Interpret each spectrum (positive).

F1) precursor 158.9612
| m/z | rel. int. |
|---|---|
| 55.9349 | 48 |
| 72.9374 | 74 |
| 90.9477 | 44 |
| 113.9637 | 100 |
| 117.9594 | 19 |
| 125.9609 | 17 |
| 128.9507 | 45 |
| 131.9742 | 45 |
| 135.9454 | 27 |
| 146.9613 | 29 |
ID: Reads as inorganic or metal-containing ion. (p = 0.80). Retention time: 741 s.

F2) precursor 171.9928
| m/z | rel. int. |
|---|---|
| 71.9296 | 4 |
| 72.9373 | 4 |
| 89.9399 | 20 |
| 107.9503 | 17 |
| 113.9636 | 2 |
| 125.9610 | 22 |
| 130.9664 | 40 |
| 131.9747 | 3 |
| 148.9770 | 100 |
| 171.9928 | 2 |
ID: Reads as inorganic or metal-containing ion. (p = 0.80). Retention time: 743 s.

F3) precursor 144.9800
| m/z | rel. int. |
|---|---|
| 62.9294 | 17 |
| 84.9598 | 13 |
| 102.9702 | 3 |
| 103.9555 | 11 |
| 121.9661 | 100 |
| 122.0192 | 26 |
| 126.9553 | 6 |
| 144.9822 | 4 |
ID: Reads as inorganic or metal-containing ion. (p = 0.80). Retention time: 743 s.

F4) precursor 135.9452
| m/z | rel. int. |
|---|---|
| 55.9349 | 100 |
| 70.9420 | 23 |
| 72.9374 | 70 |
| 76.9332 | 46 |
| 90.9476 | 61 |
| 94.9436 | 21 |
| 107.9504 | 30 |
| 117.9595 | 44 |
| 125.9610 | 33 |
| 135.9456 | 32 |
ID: Reads as inorganic or metal-containing ion. (p = 0.80). Retention time: 744 s.

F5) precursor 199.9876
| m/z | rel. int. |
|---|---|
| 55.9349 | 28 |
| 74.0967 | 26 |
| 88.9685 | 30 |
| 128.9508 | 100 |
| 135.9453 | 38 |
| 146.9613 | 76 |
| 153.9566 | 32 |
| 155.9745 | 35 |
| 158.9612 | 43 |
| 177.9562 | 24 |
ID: Reads as inorganic or metal-containing ion. (p = 0.80). Retention time: 744 s.

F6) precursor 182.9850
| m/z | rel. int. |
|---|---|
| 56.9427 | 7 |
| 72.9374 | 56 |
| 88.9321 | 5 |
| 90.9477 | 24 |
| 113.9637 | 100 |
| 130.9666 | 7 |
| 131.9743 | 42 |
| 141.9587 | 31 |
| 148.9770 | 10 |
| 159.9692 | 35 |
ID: Reads as inorganic or metal-containing ion. (p = 0.80). Retention time: 744 s.

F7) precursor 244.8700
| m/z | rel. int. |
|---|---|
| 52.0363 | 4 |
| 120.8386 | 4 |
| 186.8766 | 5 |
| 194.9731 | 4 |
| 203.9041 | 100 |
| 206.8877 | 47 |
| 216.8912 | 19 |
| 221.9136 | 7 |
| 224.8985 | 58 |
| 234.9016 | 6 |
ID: Reads as inorganic or metal-containing ion. (p = 0.80). Retention time: 745 s.

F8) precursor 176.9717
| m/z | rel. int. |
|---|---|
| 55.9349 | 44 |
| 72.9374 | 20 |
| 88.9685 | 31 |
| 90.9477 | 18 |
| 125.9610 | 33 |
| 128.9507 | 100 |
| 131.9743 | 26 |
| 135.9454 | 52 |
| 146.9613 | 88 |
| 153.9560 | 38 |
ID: Reads as inorganic or metal-containing ion. (p = 0.80). Retention time: 745 s.

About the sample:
Acquired on: Q Exactive
Run details: run type: blank
Study: ONR Primary - Rat - fecal
